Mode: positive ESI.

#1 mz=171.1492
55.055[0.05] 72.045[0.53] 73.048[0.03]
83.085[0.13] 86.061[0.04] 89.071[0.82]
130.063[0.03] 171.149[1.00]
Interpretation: C9H19N2O+; most likely C9H18N2O as [M+H]+. No structure assigned. RT 5.8 min.
Chance of each structure for C9H18N2O [M+H]+: 3-Cyclohexyl-1,1-dimethylurea, CN(C)C(=O)NC1CCCCC1 (0.28); not listed (0.72)
Fragment ions: 55.055 C4H7+; 72.045 C3H6NO+ loss of C6H13N; 83.085 C6H11+ loss of C3H8N2O; 86.061 C4H8NO+ loss of C5H11N; 89.071 C3H9N2O+ loss of C6H10; 171.149 precursor

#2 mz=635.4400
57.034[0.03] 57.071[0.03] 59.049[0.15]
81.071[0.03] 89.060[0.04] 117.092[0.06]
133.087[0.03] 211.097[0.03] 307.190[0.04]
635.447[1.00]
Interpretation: By mass alone: 89.060 C4H9O2+, 81.071 C6H9+, 59.049 C3H7O+, 57.071 C4H9+, 57.034 C3H5O+. RT 5.8 min.

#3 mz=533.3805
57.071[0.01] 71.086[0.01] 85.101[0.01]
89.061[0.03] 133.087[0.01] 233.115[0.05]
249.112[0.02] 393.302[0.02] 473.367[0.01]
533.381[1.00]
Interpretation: C30H54NaO6+; most likely C30H54O6 as [M+Na]+. No structure assigned. This ion alone may not settle the call. RT 5.8 min.
Fragment ions: 57.071 C4H9+; 71.086 C5H11+; 85.101 C6H13+; 393.302 C24H41O4+; 533.381 precursor

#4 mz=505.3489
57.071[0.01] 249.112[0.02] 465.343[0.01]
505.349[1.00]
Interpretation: C28H50NaO6+; most likely C28H50O6 as [M+Na]+. No structure assigned. This scan alone may not settle the call. RT 5.8 min.
Fragment ions: 57.071 C4H9+; 249.112 C14H17O4+; 505.349 precursor

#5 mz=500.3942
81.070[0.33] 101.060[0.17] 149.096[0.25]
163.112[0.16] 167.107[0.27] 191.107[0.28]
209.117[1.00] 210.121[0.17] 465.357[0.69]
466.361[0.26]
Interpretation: C28H54NO6+; most likely C28H50O6 as [M+NH4]+. No structure assigned. This scan alone may not settle the call. RT 5.8 min.
Fragment ions: 81.070 C6H9+; 101.060 C5H9O2+; 149.096 C10H13O+; 163.112 C11H15O+; 167.107 C10H15O2+; 191.107 C12H15O2+; 209.117 C12H17O3+; 465.357 C28H49O5+ loss of H2O + NH3

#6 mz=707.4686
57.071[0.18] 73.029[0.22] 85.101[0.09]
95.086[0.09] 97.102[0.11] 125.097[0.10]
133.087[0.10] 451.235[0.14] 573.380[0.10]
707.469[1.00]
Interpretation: By mass alone: 125.097 C8H13O+, 97.102 C7H13+, 95.086 C7H11+, 85.101 C6H13+, 73.029 C3H5O2+, 57.071 C4H9+. Ranked ion formulas (unconfirmed): C40H67O10+ 0.11. RT 5.8 min.

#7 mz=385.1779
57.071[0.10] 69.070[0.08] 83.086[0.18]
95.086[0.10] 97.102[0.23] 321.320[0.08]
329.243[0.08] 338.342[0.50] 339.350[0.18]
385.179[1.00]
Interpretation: By mass alone: 97.102 C7H13+, 95.086 C7H11+, 83.086 C6H11+, 69.070 C5H9+, 57.071 C4H9+. RT 5.8 min.

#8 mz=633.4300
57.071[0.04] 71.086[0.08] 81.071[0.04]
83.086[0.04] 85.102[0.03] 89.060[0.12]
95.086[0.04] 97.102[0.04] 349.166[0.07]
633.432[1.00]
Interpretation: Best ion formula, uncertain: C35H62NaO8+. This ion alone may not settle the call. RT 5.8 min.
Fragment ions: 57.071 C4H9+; 71.086 C5H11+; 81.071 C6H9+; 83.086 C6H11+; 85.102 C6H13+; 95.086 C7H11+; 97.102 C7H13+; 633.432 precursor

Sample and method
Sample origin: Homo sapiens
Instrument: Q Exactive
Preparation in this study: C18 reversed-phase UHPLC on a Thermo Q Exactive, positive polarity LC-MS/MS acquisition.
Method: C18 RP-UHPLC, positive mode, Q Exactive
Material: feces
Project: ONR HumanStudy
